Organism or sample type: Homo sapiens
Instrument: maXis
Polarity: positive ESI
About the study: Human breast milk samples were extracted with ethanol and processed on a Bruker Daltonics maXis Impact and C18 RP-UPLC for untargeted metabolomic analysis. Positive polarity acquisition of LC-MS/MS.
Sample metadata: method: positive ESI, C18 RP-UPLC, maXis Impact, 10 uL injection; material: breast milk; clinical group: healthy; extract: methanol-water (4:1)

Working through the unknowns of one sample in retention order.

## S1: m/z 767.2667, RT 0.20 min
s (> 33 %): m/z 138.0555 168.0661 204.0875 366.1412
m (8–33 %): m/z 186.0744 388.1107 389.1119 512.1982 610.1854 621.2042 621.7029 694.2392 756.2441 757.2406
Small ions: 168.0661 C8H10NO3+, 138.0555 C7H8NO2+.

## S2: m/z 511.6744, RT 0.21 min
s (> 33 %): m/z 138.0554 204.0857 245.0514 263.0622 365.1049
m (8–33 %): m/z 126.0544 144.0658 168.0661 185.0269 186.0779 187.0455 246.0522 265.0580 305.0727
Small ions: 168.0661 C8H10NO3+, 144.0658 C6H10NO3+, 138.0554 C7H8NO2+.

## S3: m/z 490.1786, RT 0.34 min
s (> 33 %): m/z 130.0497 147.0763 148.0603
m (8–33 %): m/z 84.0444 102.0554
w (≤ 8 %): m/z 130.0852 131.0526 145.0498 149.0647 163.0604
Reads as magnesium adduct ion (MgC17H30N4O11+). (p = 0.56)

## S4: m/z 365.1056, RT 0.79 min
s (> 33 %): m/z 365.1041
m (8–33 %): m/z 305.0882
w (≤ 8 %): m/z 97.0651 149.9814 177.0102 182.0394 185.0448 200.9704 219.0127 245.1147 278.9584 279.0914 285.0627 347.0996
C12H22NaO11+; most likely C12H22O11 as [M+Na]+. No structure assigned.

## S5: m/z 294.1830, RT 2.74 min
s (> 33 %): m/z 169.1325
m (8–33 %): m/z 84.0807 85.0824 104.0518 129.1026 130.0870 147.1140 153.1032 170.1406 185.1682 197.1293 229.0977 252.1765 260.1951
Neutral losses: H2S to 260.1951. Small ions: 130.0870 C6H12NO2+, 129.1026 C6H13N2O+, 84.0807 C5H10N+. Often a marker: 84.0807 (lysine or pipecolate immonium); isomers are possible.

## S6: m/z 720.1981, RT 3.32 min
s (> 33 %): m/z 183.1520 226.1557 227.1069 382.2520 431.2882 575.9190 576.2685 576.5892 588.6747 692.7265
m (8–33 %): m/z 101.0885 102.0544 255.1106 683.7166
Small ions: 102.0544 C4H8NO2+.

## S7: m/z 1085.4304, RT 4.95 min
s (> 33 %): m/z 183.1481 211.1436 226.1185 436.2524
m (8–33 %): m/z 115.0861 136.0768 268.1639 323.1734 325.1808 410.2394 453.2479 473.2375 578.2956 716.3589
Small ions: 115.0861 C5H11N2O+.

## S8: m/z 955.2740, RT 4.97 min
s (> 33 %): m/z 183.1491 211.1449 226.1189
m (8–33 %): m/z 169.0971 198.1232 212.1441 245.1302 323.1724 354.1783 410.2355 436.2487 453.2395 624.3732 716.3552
Unknown.

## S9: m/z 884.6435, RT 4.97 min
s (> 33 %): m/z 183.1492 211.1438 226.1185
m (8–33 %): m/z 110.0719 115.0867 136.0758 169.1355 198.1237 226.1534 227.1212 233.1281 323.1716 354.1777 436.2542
Small ions: 136.0758 C8H10NO+, 115.0867 C5H11N2O+. Often a marker: 136.0758 (tyrosine immonium); isomers are possible.

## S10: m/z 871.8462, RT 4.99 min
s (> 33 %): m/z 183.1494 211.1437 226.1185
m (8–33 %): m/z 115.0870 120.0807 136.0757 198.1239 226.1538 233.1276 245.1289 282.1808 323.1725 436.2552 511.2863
Small ions: 120.0807 C8H10N+, 115.0870 C5H11N2O+. Often a marker: 120.0807 (phenylalanine immonium); isomers are possible.

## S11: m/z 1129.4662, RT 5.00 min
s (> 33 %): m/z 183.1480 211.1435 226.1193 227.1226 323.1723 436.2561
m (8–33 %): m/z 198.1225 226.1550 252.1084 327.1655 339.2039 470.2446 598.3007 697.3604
Unknown.

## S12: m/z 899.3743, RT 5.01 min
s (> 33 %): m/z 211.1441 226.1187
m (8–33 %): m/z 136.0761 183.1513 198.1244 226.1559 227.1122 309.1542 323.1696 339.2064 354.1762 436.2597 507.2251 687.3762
Small ions: 136.0761 C8H10NO+. Often a marker: 136.0761 (tyrosine immonium); isomers are possible.

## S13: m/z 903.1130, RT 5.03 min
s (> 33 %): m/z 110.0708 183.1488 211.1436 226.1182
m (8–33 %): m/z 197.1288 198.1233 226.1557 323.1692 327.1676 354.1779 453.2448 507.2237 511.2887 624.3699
Small ions: 110.0708 C5H8N3+. Often a marker: 110.0708 (histidine immonium); isomers are possible.

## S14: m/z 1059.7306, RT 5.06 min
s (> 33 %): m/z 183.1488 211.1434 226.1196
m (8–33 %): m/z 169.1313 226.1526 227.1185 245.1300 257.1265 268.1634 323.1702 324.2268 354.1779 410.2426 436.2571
No confident match or formula.

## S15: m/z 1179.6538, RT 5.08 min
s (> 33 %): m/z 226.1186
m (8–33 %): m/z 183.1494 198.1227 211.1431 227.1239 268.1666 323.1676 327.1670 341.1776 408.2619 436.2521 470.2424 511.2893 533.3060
No annotation.

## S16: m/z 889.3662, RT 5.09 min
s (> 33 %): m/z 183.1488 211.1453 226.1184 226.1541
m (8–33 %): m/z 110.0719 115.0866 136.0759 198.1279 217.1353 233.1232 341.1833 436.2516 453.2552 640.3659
Small ions: 136.0759 C8H10NO+, 115.0866 C5H11N2O+.

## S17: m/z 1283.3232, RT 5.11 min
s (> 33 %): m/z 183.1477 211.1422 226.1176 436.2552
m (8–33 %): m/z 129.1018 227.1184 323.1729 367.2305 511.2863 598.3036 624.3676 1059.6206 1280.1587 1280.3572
Not annotated.

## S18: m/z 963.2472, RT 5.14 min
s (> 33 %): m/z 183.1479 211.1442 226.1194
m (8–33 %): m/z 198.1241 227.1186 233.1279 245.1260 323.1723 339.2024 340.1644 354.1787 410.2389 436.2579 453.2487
Unassigned.

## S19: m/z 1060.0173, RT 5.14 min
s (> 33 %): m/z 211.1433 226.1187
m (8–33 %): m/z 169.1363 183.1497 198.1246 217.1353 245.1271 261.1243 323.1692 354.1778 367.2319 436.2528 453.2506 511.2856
Unassigned.

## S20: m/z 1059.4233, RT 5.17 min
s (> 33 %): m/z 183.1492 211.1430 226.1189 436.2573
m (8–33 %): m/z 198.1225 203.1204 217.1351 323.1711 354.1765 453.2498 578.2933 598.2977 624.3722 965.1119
No confident match or formula.

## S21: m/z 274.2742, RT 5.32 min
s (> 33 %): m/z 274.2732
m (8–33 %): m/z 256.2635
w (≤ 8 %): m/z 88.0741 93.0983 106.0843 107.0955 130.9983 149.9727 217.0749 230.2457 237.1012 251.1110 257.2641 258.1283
C16H36NO2+; most likely C16H35NO2 as [M+H]+. No structure assigned.

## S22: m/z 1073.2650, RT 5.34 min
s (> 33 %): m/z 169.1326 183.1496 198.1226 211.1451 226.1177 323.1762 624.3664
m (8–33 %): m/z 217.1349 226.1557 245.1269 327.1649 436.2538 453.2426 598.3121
No confident match or formula.

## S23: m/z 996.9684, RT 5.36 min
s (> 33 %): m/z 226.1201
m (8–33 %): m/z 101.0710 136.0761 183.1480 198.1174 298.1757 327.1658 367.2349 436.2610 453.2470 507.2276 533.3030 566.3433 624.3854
Small ions: 136.0761 C8H10NO+, 101.0710 C4H9N2O+. Often a marker: 136.0761 (tyrosine immonium); isomers are possible.

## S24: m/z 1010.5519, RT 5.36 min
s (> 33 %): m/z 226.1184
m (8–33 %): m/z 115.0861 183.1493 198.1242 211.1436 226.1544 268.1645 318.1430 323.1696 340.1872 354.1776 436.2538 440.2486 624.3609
Small ions: 115.0861 C5H11N2O+.

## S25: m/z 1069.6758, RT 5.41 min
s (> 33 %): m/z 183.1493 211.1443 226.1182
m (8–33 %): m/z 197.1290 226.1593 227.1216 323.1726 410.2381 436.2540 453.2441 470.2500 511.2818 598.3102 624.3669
No annotation.

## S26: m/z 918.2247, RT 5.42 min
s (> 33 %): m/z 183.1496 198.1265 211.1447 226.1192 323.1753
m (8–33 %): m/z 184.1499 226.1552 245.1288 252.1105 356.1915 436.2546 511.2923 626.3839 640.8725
Best ion formula, uncertain: C31H51N7O17P3S+. (p = 0.61).
Annotated peaks: 183.1496: C10H19N2O+ | 198.1265: C7H21NO3P+ | 226.1192: C10H16N3O3+

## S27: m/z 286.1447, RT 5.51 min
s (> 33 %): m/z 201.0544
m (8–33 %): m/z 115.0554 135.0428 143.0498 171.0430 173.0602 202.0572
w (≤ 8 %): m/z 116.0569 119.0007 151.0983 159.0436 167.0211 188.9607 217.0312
Ion formula C17H20NO3+; adduct and structure open. Likely class: Benzodioxoles. This scan alone may not settle the call. (p = 0.97).
Annotated peaks: 143.0498: C10H7O+ loss of C7H13NO2 | 159.0436: C10H7O2+ loss of C7H13NO | 173.0602: C11H9O2+ loss of C6H11NO | 201.0544: C12H9O3+ loss of C5H11N

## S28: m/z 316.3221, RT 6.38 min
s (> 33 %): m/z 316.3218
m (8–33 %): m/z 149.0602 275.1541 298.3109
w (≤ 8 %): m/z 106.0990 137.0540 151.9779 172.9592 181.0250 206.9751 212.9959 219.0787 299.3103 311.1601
Best ion formula, uncertain: C19H42NO2+. This scan alone may not settle the call.

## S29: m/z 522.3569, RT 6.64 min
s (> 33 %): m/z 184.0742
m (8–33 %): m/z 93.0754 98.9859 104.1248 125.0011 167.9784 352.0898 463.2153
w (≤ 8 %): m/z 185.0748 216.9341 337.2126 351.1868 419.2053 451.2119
Best ion formula, uncertain: C26H53NO7P+. Likely class: Glycerophospholipids. (p = 0.83).
Annotated peaks: 184.0742: C5H15NO4P+ | 337.2126: C16H34O5P+ loss of C10H19NO2
